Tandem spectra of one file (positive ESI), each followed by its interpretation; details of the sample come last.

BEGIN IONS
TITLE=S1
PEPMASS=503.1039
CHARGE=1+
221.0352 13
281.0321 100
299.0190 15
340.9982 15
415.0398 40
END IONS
Reads as siloxane background ion. A better scan would help confirm this. Estimated probability 0.93. Elutes at 3336 s.

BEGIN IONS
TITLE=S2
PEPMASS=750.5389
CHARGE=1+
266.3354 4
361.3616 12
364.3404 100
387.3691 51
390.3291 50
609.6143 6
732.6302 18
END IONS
Ion formula probably C43H77NO7P+. A better scan would help confirm this. Some main peaks are unassigned, so the spectrum may be mixed. Elutes at 3339 s.

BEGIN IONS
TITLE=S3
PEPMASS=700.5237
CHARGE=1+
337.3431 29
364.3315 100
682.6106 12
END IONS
Ion formula C39H75NO7P+; adduct and structure open. Likely class: Glycerophospholipids. A better scan would help confirm this. Estimated probability 0.96. Elutes at 3339 s.

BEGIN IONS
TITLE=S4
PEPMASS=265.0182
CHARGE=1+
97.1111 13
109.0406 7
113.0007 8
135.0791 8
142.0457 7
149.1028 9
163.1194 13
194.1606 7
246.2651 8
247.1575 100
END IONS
Reads as inorganic or metal-containing ion. A better scan would help confirm this. Estimated probability 0.78. Elutes at 3340 s.

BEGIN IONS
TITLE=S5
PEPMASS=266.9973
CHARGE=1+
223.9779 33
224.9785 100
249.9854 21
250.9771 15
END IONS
Reads as inorganic or metal-containing ion. Estimated probability 0.80. Elutes at 3342 s.

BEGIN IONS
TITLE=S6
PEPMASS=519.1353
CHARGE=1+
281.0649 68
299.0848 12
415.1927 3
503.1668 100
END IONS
Reads as siloxane background ion. A better scan would help confirm this. Estimated probability 0.93. Elutes at 3343 s.

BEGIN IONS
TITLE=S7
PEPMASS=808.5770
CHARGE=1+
146.9816 100 C2H5NaO4P+
184.0730 19
467.2526 8 C23H41NaO6P+
603.5339 46
604.5375 9
625.5157 85
626.5186 17
749.5075 24 C41H75NaO8P+
750.5131 5
808.5812 9 precursor
END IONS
Ion formula C44H84NNaO8P+; adduct and structure open. Likely class: Glycerophospholipids. Estimated probability 0.95. Elutes at 3348 s.

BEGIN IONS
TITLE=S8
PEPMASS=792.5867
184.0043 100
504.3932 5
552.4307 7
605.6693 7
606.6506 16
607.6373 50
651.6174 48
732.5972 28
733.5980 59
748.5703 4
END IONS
Ion formula probably C46H83NO7P+. Elutes at 3357 s.

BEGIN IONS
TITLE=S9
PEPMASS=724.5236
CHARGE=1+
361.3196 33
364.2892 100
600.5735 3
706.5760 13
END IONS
Ion formula C41H75NO7P+; adduct and structure open. Likely class: Glycerophospholipids. A better scan would help confirm this. Estimated probability 0.98. Elutes at 3361 s.

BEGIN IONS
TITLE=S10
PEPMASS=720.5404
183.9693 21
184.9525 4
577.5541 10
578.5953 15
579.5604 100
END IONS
Ion formula probably C39H77NO8P+. The selected precursor is its M+2 isotope peak. Estimated probability 0.59. Elutes at 3362 s.

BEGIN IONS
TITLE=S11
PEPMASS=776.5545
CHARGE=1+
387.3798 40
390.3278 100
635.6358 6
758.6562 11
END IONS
Ion formula probably C45H79NO7P+. A better scan would help confirm this. Estimated probability 0.71. Elutes at 3366 s.

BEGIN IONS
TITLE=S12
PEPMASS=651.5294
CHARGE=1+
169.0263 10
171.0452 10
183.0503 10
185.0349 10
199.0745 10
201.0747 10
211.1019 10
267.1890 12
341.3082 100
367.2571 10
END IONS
Ion formula probably C43H71O4+. A better scan would help confirm this. Elutes at 3371 s.

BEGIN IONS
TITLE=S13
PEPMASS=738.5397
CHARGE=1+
361.3056 29
378.3165 100 C27H40N+
720.6035 13
END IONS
Ion formula C42H77NO7P+; adduct and structure open. Likely class: Glycerophospholipids. A better scan would help confirm this. Estimated probability 0.98. Elutes at 3382 s.

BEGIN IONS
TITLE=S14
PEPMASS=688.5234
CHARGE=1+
325.2862 26
339.3099 9
350.2497 29
364.2648 100 C25H34NO+
378.2775 7
670.5704 17
END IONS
Ion C38H75NO7P+, likely [M+H]+ of C38H74NO7P; structure open. Likely class: Glycerophospholipids. A better scan would help confirm this. Estimated probability 0.93. Elutes at 3385 s.

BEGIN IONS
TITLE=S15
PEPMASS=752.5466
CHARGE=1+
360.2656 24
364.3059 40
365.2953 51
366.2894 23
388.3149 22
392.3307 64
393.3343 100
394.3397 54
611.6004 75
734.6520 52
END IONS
Ion formula probably C43H77NO7P+. The selected precursor is its M+2 isotope peak. Estimated probability 0.55. Elutes at 3399 s.

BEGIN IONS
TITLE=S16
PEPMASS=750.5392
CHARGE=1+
184.0842 5
359.3409 28
364.3234 61
364.9416 3
387.3849 25 C27H49N+•
390.3791 4
392.3646 100
609.6130 5
732.6426 21
END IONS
Ion formula C43H77NO7P+; adduct and structure open. Likely class: Glycerophospholipids. A better scan would help confirm this. Estimated probability 0.98. Elutes at 3403 s.

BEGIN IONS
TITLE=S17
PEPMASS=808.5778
146.9817 58 C2H5NaO4P+
184.0731 73
603.5342 30
625.5159 100
626.5196 6
749.5078 62 C41H75NaO8P+
750.5161 4
808.5814 39 precursor
END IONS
Tentatively the lipid PC 36:2 (C44H84NO8P, [M+Na]+). A better scan would help confirm this. Estimated probability 0.66. Elutes at 3411 s.

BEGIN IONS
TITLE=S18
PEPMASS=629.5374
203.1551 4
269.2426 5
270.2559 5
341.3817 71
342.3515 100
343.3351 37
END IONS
Ion formula probably C41H71O4+. The selected precursor is its M+2 isotope peak. Elutes at 3413 s.

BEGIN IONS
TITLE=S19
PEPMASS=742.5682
146.9817 18 C2H5NaO4P+
184.0732 6
537.5230 35 C35H69O3+
559.5052 11
683.4974 100 C37H73NaO7P+
742.5710 29 precursor
END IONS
Ion formula probably C40H82NNaO7P+. Likely class: Glycerophospholipids. A better scan would help confirm this. Estimated probability 0.70. Elutes at 3434 s.

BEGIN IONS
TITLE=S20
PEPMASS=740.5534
146.9817 38 C2H5NaO4P+
279.2679 12 C19H35O+
363.2863 4
535.5078 19
557.4896 10
599.5465 7
681.4816 100 C37H71NaO7P+
740.5566 32 precursor
END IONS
Ion C40H80NNaO7P+, likely [M+Na]+ of C40H80NO7P; structure open. Likely class: Glycerophospholipids. Estimated probability 0.86. Elutes at 3437 s.

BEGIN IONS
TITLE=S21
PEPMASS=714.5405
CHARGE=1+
337.2881 27 C25H37+
351.3160 4
364.2706 12
376.3173 9
378.2913 100
390.3008 9 C24H40NO3+
696.6068 15
END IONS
Ion formula C40H77NO7P+; adduct and structure open. Likely class: Glycerophospholipids. A better scan would help confirm this. Estimated probability 0.97. Elutes at 3440 s.

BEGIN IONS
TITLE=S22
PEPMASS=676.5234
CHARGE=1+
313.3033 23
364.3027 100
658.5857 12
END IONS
Ion formula probably C37H75NO7P+. A better scan would help confirm this. Elutes at 3443 s.

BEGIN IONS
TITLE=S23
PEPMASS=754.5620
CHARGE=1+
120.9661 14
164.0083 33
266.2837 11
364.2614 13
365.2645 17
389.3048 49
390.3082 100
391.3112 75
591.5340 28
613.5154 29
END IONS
Formula: undetermined. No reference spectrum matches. Elutes at 3447 s.

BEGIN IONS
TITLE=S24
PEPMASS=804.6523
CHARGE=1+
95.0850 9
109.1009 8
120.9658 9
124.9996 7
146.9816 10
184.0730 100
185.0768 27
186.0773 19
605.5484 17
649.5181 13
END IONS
By mass alone: 109.1009 C8H13+, 95.0850 C7H11+. Formula: undetermined. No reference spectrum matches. Elutes at 3449 s.

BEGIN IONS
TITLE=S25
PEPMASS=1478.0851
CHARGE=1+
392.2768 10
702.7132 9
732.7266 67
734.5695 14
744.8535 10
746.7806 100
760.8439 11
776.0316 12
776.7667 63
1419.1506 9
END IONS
Ion formula probably C82H156N2NaO14P2+. Another ion of the same compound would help confirm this. Some main peaks are unassigned, so the spectrum may be mixed. Elutes at 3461 s.

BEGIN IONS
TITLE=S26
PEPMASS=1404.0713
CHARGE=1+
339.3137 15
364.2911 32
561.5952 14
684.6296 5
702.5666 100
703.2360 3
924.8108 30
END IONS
Ion formula probably C78H153N2O14P2+. Another ion of the same compound would help confirm this. Some main peaks are unassigned, so the spectrum may be mixed. Elutes at 3464 s.

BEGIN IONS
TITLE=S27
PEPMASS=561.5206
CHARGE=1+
93.0695 24 C7H9+
95.0852 47 C7H11+
97.0644 23 C6H9O+
97.1008 23 C7H13+
107.0853 22 C8H11+
109.1009 32 C8H13+
121.1010 38 C9H13+
135.1167 34 C10H15+
149.1324 12 C11H17+
279.2679 100 C19H35O+
END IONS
Ion C37H69O3+, likely [M+H]+ of C37H68O3; structure open. Estimated probability 0.82. Elutes at 3464 s.

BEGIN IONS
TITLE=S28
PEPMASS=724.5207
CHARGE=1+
95.0852 20 C7H11+
97.0644 13 C6H9O+
109.1009 15 C8H13+
120.9660 100
121.1010 19 C9H13+
135.1167 17 C10H15+
164.0082 68 C2H8NNaO4P+
176.9921 14 C3H7NaO5P+
279.2679 50 C19H35O+
441.2375 25 C21H39NaO6P+
END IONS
Ion formula C39H76NNaO7P+; adduct and structure open. Likely class: Glycerophospholipids. Estimated probability 0.95. Elutes at 3465 s.

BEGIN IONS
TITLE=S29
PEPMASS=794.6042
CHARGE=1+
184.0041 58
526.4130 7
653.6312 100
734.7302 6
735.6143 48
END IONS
Ion formula probably C46H85NO7P+. A better scan would help confirm this. Elutes at 3473 s.

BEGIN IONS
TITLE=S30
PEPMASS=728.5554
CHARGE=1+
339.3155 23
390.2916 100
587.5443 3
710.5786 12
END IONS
Tentatively the lipid PE 36:1 (C41H80NO8P, [M+H-H2O]+). A better scan would help confirm this. Estimated probability 0.67. Elutes at 3473 s.

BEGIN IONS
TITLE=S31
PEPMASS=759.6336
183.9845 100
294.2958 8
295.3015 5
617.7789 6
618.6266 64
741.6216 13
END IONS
Ion formula probably C43H88N2O6P+. Some main peaks are unassigned, so the spectrum may be mixed. Elutes at 3474 s.

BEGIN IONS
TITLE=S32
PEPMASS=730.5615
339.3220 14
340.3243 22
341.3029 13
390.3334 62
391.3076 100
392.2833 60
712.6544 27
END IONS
Tentatively the lipid PE O-36:3 (C41H78NO7P, [M+H]+). The selected precursor is its M+2 isotope peak. Estimated probability 0.50. Elutes at 3479 s.

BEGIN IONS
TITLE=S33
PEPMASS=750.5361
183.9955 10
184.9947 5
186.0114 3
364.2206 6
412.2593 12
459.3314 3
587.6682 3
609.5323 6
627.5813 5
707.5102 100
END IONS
Ion formula C41H78NNaO7P+; adduct and structure open. A better scan would help confirm this. Some main peaks are unassigned, so the spectrum may be mixed. Elutes at 3481 s.

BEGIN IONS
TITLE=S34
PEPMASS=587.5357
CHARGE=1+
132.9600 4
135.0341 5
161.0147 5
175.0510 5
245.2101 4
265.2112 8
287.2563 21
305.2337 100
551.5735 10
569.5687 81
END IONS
Ion formula probably C39H71O3+. A better scan would help confirm this. Some main peaks are unassigned, so the spectrum may be mixed. Elutes at 3483 s.

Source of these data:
Organism: Homo sapiens
Acquired on: LTQ Orbitrap Velos
Preparation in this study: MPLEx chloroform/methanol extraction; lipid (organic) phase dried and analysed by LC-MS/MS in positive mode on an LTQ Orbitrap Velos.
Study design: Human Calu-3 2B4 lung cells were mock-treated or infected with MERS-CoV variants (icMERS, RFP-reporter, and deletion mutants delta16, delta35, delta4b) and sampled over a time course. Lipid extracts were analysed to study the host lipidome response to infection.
Material: Calu-3 2B4 cells
Time: 0 hours
Treatment: icMERS-CoV infection
Method: lipidomics, positive mode
Project: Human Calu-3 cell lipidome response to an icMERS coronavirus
